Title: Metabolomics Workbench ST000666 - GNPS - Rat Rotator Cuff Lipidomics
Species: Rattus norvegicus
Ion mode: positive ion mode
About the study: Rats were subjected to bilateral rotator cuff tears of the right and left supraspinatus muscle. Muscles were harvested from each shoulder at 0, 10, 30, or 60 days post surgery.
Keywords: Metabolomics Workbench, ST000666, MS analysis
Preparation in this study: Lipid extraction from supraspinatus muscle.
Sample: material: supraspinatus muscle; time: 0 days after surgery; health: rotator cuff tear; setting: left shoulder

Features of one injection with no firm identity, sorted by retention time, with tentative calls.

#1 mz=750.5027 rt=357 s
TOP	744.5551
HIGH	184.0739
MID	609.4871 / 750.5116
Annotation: Best ion formula, uncertain: C42H73NO8P+. Much of the strong signal is not assigned to this ion.

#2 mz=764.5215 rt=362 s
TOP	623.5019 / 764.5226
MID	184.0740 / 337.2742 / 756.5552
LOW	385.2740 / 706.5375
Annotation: Ion formula C43H75NO8P+; adduct and structure open.

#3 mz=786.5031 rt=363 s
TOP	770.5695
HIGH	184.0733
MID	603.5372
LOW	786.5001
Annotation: Ion formula C43H74NNaO8P+; adduct and structure open. Another ion of the same compound would help confirm this. Much of the strong signal is not assigned to this ion.
